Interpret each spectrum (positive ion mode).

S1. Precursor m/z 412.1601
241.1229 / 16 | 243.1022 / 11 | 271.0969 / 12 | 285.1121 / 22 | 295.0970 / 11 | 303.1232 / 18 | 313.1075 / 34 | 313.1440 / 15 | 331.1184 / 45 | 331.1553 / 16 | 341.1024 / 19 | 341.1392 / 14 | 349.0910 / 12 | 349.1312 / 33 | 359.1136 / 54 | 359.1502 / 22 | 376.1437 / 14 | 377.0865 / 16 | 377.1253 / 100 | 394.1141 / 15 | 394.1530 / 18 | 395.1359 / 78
Fragments: 359.1136 C19H19O7+, 331.1184 C18H19O6+, 313.1075 C18H17O5+. Ion C19H26NO9+, likely [M+NH4]+ of C19H22O9; structure open. tR 3.0 min.

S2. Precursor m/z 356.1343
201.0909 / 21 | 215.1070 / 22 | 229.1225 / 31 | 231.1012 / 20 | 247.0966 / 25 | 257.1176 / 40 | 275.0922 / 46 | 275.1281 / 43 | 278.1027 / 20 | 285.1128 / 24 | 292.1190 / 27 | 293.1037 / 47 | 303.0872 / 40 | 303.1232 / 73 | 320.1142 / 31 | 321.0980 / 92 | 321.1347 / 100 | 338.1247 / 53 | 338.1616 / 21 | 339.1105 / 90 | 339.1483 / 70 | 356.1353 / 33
Composition C16H22NO8+; not identified further. tR 3.1 min.

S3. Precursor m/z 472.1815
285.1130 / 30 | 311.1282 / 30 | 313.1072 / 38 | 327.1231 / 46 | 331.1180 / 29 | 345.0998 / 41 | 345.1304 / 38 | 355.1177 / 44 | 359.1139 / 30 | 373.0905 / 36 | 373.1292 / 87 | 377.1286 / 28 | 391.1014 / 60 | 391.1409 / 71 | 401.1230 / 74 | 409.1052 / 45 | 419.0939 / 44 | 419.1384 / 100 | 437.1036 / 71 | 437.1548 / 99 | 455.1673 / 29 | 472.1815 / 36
Ion C21H30NO11+, likely [M+NH4]+ of C21H26O11; structure open. tR 3.1 min.

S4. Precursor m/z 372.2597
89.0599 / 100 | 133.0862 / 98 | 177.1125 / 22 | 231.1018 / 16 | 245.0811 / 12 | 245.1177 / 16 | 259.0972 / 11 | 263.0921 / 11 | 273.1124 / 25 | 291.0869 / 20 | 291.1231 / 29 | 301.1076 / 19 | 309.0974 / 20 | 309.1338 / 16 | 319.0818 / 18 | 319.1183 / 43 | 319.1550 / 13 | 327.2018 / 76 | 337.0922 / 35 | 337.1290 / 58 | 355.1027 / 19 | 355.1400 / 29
Ion formula probably C16H38NO8+. This scan alone may not settle the call. Some main peaks are unassigned, so the spectrum may be mixed. tR 3.2 min.

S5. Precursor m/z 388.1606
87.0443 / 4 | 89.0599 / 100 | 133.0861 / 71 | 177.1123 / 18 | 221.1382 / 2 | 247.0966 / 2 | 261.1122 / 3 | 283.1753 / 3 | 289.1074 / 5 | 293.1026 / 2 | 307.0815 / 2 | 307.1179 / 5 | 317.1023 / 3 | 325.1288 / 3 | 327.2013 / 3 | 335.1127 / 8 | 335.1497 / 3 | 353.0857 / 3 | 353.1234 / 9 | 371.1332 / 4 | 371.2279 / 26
Peaks explained: 353.1234 C17H21O8+, 177.1123 C8H17O4+, 133.0861 C6H13O3+, 89.0599 C4H9O2+. Ion C17H26NO9+, likely [M+NH4]+ of C17H22O9; structure open. tR 3.2 min.

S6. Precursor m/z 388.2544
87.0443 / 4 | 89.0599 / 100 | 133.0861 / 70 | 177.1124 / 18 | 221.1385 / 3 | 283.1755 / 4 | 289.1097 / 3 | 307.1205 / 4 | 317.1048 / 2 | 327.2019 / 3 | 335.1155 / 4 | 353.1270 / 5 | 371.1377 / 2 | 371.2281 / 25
Assigned ions: 371.2281 C16H35O9+, 133.0861 C6H13O3+, 89.0599 C4H9O2+. Likely Octaethylene glycol, OCCOCCOCCOCCOCCOCCOCCOCCO (C16H34O9, [M+NH4]+). Likely class: Organooxygen compounds. tR 3.3 min.
Candidates for C16H34O9 [M+NH4]+, with the chance of each: Octaethylene glycol, OCCOCCOCCOCCOCCOCCOCCOCCO 0.90; not listed 0.10

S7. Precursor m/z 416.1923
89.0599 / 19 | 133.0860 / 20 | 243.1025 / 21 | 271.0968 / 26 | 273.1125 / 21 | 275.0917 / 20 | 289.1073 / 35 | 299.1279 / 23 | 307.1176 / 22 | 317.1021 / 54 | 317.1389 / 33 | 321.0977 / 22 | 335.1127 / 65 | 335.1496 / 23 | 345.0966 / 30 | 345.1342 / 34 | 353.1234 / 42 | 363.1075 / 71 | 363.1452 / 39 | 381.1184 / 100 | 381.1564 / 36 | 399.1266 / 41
Peaks explained: 335.1127 C17H19O7+, 317.1021 C17H17O6+. Ion C19H30NO9+, likely [M+NH4]+ of C19H26O9; structure open. tR 3.3 min.

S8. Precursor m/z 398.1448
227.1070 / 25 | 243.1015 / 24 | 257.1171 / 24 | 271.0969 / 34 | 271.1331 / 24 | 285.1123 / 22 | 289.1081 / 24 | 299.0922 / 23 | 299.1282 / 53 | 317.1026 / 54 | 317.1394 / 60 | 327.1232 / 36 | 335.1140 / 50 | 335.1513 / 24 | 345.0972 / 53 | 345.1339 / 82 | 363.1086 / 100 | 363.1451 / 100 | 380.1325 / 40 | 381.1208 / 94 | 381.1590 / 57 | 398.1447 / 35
Fragments: 363.1086 C18H19O8+, 317.1026 C17H17O6+. Composition C18H24NO9+; not identified further. tR 3.3 min.

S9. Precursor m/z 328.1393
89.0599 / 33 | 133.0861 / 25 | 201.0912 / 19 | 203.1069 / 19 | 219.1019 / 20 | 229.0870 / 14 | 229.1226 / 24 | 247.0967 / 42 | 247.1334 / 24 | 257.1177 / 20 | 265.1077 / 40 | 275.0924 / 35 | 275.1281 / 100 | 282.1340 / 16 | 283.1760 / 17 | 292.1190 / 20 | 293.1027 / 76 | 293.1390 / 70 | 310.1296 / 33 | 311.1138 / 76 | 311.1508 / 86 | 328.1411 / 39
Fragment formulas: 311.1138 C15H19O7+, 293.1027 C15H17O6+, 275.0924 C15H15O5+, 265.1077 C14H17O5+, 247.0967 C14H15O4+, 89.0599 C4H9O2+. Composition C15H22NO7+; not identified further. tR 3.4 min.

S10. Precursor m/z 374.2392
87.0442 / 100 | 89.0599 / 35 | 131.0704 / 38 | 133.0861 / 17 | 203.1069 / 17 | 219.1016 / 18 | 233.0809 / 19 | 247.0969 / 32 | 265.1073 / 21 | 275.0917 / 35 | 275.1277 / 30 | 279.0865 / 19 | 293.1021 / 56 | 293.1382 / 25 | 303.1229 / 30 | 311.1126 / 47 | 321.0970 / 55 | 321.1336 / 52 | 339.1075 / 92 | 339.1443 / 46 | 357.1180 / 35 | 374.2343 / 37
Composition C15H36NO9+; not identified further. This scan alone may not settle the call. Some main peaks are unassigned, so the spectrum may be mixed. tR 3.4 min.

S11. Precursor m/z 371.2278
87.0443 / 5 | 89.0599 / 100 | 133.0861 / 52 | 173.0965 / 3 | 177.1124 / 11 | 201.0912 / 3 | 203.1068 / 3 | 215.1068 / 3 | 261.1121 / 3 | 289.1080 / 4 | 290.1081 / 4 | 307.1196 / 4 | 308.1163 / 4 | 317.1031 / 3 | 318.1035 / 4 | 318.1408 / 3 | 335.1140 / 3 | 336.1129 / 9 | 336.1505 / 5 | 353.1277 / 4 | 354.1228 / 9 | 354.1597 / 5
Peaks explained: 177.1124 C8H17O4+, 133.0861 C6H13O3+, 89.0599 C4H9O2+. [M+H]+ of C16H34O9; best candidate, uncertain: Octaethylene glycol, OCCOCCOCCOCCOCCOCCOCCOCCO. tR 3.5 min.
Candidates for C16H34O9 [M+H]+, with the chance of each: Octaethylene glycol, OCCOCCOCCOCCOCCOCCOCCOCCO 0.65; not listed 0.35

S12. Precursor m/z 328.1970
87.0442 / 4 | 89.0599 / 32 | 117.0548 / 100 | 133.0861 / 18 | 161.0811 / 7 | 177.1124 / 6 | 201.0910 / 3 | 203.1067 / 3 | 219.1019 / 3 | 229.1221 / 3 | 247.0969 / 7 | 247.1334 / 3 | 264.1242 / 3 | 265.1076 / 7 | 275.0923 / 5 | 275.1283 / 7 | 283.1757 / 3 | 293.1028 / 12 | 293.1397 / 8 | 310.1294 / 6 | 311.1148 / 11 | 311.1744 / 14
Assigned ions: 161.0811 C7H13O4+, 133.0861 C6H13O3+, 117.0548 C5H9O3+, 89.0599 C4H9O2+. Tentatively COC(=O)COCCOCCOCCOCCOCCO or a related isomer (C13H26O8, [M+NH4]+). tR 3.5 min.
Candidates for C13H26O8 [M+NH4]+, with the chance of each: COC(=O)COCCOCCOCCOCCOCCO 0.24; not listed 0.76

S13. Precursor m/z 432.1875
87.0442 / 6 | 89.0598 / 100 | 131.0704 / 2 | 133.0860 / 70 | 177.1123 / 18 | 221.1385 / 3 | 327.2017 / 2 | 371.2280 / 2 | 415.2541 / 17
Assigned ions: 177.1123 C8H17O4+, 133.0860 C6H13O3+, 89.0598 C4H9O2+, 87.0442 C4H7O2+. Ion formula probably C19H30NO10+. tR 3.6 min.

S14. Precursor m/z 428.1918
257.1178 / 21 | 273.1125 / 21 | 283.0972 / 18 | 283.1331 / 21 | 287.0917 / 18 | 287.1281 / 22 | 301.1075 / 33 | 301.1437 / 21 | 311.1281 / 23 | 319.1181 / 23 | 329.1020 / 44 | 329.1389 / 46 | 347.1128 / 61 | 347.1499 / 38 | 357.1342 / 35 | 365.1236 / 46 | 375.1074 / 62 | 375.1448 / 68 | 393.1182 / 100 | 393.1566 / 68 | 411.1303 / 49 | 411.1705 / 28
Ion C20H30NO9+, likely [M+NH4]+ of C20H26O9; structure open. tR 3.6 min.

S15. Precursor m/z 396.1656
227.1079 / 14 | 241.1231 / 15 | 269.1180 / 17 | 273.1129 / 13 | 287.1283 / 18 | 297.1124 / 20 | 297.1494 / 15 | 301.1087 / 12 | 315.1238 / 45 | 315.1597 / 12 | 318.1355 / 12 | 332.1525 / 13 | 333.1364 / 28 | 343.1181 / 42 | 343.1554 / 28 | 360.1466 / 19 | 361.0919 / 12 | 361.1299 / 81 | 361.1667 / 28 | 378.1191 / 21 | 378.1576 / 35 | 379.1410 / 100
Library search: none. No confident formula. Mass differences fit H2O + NH3 to 361.1299. tR 3.7 min.

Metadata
Source given for the study: Ocean Environmental Samples
MS platform: Q Exactive
Study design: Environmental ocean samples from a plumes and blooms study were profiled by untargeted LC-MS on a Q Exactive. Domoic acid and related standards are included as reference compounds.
This injection: method: Q Exactive LC-MS
Project: 220420 PlumesBlooms EnvMetabOrbi
